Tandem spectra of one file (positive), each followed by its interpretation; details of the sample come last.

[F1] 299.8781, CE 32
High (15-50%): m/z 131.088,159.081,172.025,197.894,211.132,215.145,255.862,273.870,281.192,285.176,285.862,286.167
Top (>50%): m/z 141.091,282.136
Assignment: No formula scored well. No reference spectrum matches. The spectrum may be mixed. Retention time: 703 s.

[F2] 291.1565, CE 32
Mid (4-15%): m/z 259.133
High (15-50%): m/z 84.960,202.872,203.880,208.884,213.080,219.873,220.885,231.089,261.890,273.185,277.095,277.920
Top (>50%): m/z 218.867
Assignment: Reads as inorganic or metal-containing ion. This scan alone may not settle the call. The spectrum may be mixed. Retention time: 706 s.

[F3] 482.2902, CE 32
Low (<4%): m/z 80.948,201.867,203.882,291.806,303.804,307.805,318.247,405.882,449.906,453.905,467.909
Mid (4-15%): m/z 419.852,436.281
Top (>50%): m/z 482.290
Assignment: The ion is C29H40NO5+. This scan alone may not settle the call. The spectrum may be mixed. Retention time: 701 s.

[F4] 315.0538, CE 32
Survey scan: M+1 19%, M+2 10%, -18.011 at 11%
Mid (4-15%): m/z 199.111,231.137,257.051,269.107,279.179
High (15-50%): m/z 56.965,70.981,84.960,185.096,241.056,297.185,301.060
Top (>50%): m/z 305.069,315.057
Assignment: No formula scored well. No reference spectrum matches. Retention time: 710 s.

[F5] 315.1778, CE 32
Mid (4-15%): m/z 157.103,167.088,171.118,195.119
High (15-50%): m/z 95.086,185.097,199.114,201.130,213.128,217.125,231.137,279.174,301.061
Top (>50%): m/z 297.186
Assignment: Ion formula probably C12H23N6O4+. This spectrum alone may not be enough to confirm it. The spectrum may be mixed. Retention time: 700 s.

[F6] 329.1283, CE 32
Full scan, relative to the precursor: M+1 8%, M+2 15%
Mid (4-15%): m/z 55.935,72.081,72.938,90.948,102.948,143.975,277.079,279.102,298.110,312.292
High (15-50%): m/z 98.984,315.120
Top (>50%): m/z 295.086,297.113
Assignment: By mass alone: 72.081 C4H10N+. No formula scored well. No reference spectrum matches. Retention time: 704 s.

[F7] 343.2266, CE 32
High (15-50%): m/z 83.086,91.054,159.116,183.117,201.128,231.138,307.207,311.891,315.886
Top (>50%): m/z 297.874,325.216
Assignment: Mass differences fit H2O to 325.216. By mass alone: 91.054 C7H7+, 83.086 C6H11+. Commonly read as 91.054 (benzyl or tropylium), though other structures fit. No formula scored well. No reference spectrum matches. The spectrum may be mixed. Retention time: 696 s.

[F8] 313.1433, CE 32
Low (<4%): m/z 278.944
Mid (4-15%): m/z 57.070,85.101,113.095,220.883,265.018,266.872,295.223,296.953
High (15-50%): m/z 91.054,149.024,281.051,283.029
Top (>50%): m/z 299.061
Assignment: By mass alone: 91.054 C7H7+, 85.101 C6H13+, 57.070 C4H9+. Commonly read as 91.054 (benzyl or tropylium), though other structures fit. No formula scored well. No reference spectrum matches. The spectrum may be mixed. Retention time: 699 s.

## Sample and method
Sample origin: Homo sapiens
Mass spectrometer: Thermo Q Exactive HF-X Orbitrap
Preparation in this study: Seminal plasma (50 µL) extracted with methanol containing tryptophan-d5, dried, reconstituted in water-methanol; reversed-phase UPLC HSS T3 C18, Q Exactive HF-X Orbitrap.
Material: seminal plasma
Clinical group: low semen quality
Birth outcome: Not-live birth
Sample metadata: chromatography: Reversed phase; Acquity UPLC HSS T3 C18 (100 x 2.1mm, 1.8um)
Dataset: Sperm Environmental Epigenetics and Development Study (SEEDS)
